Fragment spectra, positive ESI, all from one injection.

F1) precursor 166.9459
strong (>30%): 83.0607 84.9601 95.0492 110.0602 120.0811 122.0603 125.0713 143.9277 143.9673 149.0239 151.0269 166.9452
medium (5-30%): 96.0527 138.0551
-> No formula scored well. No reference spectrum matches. Eluted at 39 s.

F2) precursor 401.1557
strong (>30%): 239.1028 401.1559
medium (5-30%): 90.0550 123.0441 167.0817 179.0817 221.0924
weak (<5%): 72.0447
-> Mass differences fit C6H10O5 to 239.1028. Ion formula probably C17H25N2O9+. This ion alone may not settle the call. (p = 0.60). Eluted at 99 s.

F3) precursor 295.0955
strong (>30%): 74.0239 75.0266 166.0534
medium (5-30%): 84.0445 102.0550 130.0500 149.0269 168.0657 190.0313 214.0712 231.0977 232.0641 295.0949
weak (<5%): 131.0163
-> Mass differences fit C5H7NO3 to 166.0534. Tentatively gamma-Glutamyl-methionine sulfoxide, C[S+]([O-])CCC(NC(=O)CCC(N)C(=O)O)C(=O)O (C10H18N2O6S, [M+H]+). Class: Carboxylic acids and derivatives. (p = 0.54). Eluted at 113 s.
Ranked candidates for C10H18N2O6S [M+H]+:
gamma-Glutamyl-methionine sulfoxide, C[S+]([O-])CCC(NC(=O)CCC(N)C(=O)O)C(=O)O: 0.54
C[S+]([O-])CCC(NC(=O)C(N)CCC(=O)O)C(=O)O: 0.04
not listed: 0.42

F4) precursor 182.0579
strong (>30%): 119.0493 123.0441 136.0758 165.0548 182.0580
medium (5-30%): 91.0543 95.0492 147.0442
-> Composition C10H9NNaO+; not identified further. This ion alone may not settle the call. Some main peaks are unassigned, so the spectrum may be mixed. Eluted at 80 s.

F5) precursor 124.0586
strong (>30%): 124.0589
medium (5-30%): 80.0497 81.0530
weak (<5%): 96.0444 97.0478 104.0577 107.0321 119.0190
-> Mass differences fit NH3 to 107.0321, HCN to 97.0478, HNCO to 81.0530. Ion formula probably C6H7N2O+. The selected precursor is its M+1 isotope peak. Eluted at 106 s.

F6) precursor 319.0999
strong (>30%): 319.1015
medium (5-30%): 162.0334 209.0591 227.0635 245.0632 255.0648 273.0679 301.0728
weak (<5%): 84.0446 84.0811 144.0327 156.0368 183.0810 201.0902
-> By mass alone: 84.0811 C5H10N+, 84.0446 C4H6NO+. Possible markers: 84.0446 (glutamate or glutamine fragment). No formula scored well. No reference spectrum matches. Eluted at 85 s.

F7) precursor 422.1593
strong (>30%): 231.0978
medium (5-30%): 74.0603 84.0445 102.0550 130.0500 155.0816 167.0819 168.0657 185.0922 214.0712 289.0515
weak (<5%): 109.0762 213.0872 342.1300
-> By mass alone: 168.0657 C8H10NO3+, 130.0500 C5H8NO3+, 84.0445 C4H6NO+. Possible markers: 84.0445 (glutamate or glutamine fragment). Formula candidates: C16H28N3O8S+ (score 0.33, explains 100%). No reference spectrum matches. Eluted at 88 s.

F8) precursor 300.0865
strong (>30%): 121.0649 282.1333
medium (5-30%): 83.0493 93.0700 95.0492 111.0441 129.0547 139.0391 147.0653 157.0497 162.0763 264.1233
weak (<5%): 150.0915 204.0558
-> By mass alone: 129.0547 C6H9O3+, 121.0649 C8H9O+, 95.0492 C6H7O+. No formula scored well. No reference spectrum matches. Eluted at 108 s.

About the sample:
Species: Solanum lycopersicum
MS platform: Q Exactive
Method: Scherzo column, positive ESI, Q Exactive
Extract: methanol-water (1:1)
Material: Leaves
Title: Tomato Endophyte Positive Mode
